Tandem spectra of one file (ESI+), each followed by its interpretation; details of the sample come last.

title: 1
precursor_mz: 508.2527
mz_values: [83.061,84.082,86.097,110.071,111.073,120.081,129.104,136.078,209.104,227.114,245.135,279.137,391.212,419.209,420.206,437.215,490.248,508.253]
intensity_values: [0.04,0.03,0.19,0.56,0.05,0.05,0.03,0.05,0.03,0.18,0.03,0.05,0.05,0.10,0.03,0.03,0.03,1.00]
assignment: ["C4H7N2+","C5H10N+","C5H12N+","C5H8N3+",null,"C8H10N+",null,null,"C9H13N4O2+",null,"C8H17N6O3+",null,null,"C22H25N7O2+•",null,"C19H29N6O6+ (C3H5NO lost)",null,"C22H34N7O7+ precursor"]
Result: Likely formula C22H33N7O7 ([M+H]+, ion C22H34N7O7+). Class: Polypeptides. Estimated probability 0.90. Elutes at 1.8 min.
Structure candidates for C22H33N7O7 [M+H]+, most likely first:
0.21 CCC(C)C(NC(=O)CNC(=O)C1CCC(=O)N1)C(=O)NC(Cc1cnc[nH]1)C(=O)NC(C)C(=O)O (in silico)
0.79 none of these

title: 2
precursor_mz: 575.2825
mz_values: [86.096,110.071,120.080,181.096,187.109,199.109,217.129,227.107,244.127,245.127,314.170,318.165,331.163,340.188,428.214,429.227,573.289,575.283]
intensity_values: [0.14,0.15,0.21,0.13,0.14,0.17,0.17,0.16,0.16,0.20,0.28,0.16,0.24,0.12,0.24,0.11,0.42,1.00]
assignment: ["C5H12N+","C5H8N3+","C8H10N+","C9H13N2O2+","C8H15N2O3+","C12H13N3+•","C8H17N4O3+","C15H15O2+","C8H16N6O3+•",null,"C14H24N3O5+","C13H24N3O6+",null,null,"C18H30N5O7+",null,null,"C27H39N6O8+ precursor"]
Result: The ion is C27H39N6O8+. A better scan would help confirm this. Estimated probability 0.96. Elutes at 1.6 min.

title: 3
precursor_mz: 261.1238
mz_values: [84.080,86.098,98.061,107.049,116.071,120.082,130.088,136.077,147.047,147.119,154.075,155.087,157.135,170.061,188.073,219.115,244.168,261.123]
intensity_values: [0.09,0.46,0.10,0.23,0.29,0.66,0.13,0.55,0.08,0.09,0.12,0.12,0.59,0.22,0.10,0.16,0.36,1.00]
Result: The ion is C14H17N2O3+. A better scan would help confirm this. Elutes at 1.8 min.

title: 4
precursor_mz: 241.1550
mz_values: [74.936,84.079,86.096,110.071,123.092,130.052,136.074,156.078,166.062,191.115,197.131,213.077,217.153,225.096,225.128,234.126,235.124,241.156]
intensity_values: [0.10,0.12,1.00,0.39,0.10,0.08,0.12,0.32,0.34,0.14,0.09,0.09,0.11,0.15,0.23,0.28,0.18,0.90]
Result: Tentative composition C12H21N2O3+. Elutes at 1.6 min.

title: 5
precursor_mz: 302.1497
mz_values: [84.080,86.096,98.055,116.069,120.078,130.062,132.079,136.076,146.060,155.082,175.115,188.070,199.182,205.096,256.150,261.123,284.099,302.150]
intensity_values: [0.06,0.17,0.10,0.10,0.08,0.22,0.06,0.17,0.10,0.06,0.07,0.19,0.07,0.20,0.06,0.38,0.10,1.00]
assignment: ["C5H10N+","C5H12N+",null,null,null,null,null,"C8H10NO+","C9H8NO+","C7H11N2O2+",null,"C11H10NO2+",null,null,null,"C14H17N2O3+ (C2H3N lost)",null,"C16H20N3O3+ precursor"]
Result: Tentative composition C16H20N3O3+. A better scan would help confirm this. Estimated probability 0.77. Elutes at 1.6 min.

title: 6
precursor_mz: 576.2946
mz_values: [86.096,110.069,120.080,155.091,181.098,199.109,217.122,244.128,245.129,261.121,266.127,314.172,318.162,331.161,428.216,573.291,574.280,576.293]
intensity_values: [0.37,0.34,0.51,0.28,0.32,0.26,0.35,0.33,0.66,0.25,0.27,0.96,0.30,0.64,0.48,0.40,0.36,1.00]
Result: By mass alone: 86.096 C5H12N+. Often a marker: 86.096 (leucine or isoleucine immonium); isomers are possible. No confident formula. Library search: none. Elutes at 1.6 min.

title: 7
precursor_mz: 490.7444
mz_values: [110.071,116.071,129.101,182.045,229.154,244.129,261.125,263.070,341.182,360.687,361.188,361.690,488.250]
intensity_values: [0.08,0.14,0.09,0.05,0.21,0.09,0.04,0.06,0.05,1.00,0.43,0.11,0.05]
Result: By mass alone: 116.071 C5H10NO2+, 110.071 C5H8N3+. No confident formula. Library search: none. Elutes at 1.6 min.

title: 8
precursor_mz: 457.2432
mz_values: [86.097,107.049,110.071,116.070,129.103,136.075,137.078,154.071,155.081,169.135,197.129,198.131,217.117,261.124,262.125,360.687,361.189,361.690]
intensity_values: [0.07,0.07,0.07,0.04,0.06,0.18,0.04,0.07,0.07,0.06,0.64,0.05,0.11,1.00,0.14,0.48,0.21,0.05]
assignment: ["C5H12N+","C7H7O+","C5H8N3+",null,"C6H13N2O+","C8H10NO+",null,"C4H12NO5+","C7H11N2O2+","C9H17N2O+","C10H17N2O2+",null,null,"C14H17N2O3+",null,null,null,null]
Result: [M+H]+ of C24H32N4O5; a weak lead is Mabetailiamide, CC(C)C1NC(=O)C2CCCN2C(=O)C(Cc2ccc(O)cc2)NC(=O)C2CCCN2C1=O or something close to it. Estimated probability 0.54. Elutes at 1.7 min.
Structure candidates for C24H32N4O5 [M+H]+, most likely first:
0.54 Mabetailiamide, CC(C)C1NC(=O)C2CCCN2C(=O)C(Cc2ccc(O)cc2)NC(=O)C2CCCN2C1=O
0.46 none of these

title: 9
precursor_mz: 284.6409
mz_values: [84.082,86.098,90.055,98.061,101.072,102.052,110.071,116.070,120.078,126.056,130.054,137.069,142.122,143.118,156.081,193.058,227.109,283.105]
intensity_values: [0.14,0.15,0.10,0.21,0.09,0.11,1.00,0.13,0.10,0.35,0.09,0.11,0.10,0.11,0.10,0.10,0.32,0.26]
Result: By mass alone: 84.082 C5H10N+. No confident formula. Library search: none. Elutes at 1.6 min.

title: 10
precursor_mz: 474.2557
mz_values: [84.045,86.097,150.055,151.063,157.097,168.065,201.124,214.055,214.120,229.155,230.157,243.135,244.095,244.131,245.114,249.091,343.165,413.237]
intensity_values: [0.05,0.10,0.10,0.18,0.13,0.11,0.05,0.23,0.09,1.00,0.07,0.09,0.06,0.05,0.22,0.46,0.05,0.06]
assignment: ["C4H6NO+","C5H12N+","C8H8NO2+","C8H9NO2+•","C7H13N2O2+","C8H10NO3+","C9H17N2O3+",null,"C9H16N3O3+","C11H21N2O3+",null,"C11H19N2O4+",null,null,"C10H17N2O5+","C17H13O2+","C19H23N2O4+",null]
Result: Likely formula C20H35N5O8 ([M+H]+, ion C20H36N5O8+). A better scan would help confirm this. Estimated probability 0.90. Elutes at 1.8 min.

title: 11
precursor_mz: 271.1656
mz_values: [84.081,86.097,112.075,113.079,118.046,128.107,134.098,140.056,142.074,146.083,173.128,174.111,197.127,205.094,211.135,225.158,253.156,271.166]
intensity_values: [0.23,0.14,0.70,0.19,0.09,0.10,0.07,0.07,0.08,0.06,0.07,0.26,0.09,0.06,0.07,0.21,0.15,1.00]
assignment: ["C5H10N+","C5H12N+","C6H10NO+",null,null,"C7H14NO+",null,null,null,null,"C8H17N2O2+ (C5H6O2 lost)",null,null,null,null,null,"C13H21N2O3+ (H2O lost)","C13H23N2O4+ precursor"]
Result: Tentative composition C13H23N2O4+. Estimated probability 0.63. Elutes at 1.6 min.

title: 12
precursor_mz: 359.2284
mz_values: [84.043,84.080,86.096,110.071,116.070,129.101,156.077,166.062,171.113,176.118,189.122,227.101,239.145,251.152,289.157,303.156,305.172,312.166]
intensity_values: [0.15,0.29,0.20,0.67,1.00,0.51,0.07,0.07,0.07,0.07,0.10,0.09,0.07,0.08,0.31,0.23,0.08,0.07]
assignment: [null,"C5H10N+","C5H12N+","C5H8N3+","C5H10NO2+","C6H13N2O+","C6H10N3O2+","C7H8N3O2+","C8H15N2O2+","C10H14N3+",null,null,null,null,null,null,null,null]
Result: Likely formula C16H30N4O5 ([M+H]+, ion C16H31N4O5+). A better scan would help confirm this. Estimated probability 0.81. Elutes at 1.6 min.

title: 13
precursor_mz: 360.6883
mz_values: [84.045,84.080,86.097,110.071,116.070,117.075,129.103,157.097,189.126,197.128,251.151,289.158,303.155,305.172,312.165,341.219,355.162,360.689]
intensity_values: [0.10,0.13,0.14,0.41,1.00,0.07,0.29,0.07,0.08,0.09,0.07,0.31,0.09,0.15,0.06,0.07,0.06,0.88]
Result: By mass alone: 116.070 C5H10NO2+, 86.097 C5H12N+, 84.080 C5H10N+, 84.045 C4H6NO+. No confident formula. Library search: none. Elutes at 1.8 min.

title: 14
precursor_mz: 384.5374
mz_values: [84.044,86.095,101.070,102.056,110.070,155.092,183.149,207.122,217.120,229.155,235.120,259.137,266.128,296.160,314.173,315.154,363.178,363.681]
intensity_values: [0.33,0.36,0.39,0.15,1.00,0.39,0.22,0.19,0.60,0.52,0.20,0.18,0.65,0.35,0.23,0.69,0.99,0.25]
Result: By mass alone: 102.056 C4H8NO2+, 84.044 C4H6NO+. Often a marker: 84.044 (glutamate or glutamine fragment); isomers are possible. No confident formula. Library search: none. Elutes at 1.7 min.

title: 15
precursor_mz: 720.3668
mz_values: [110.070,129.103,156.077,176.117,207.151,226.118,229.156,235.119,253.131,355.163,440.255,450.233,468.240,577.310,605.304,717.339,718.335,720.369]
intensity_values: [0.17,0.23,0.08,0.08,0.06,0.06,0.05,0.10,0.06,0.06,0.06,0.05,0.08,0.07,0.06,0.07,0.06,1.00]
assignment: [null,"C6H13N2O+","C6H10N3O2+",null,null,"C10H16N3O3+","C11H21N2O3+",null,null,null,null,null,null,null,null,null,null,"C32H50N9O10+ precursor"]
Result: Likely formula C32H49N9O10 ([M+H]+, ion C32H50N9O10+). A better scan would help confirm this. Estimated probability 0.86. Elutes at 1.6 min.

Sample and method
Organism: Escherichia coli
Instrument: maXis 4G
Preparation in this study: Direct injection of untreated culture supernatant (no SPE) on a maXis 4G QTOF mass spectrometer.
Run details: setting: American Gut bloom isolates; method: direct injection, maXis 4G; extract: untreated, no SPE; material: culture supernatant
Data set: AMG Bloom Attack untreated supernatant
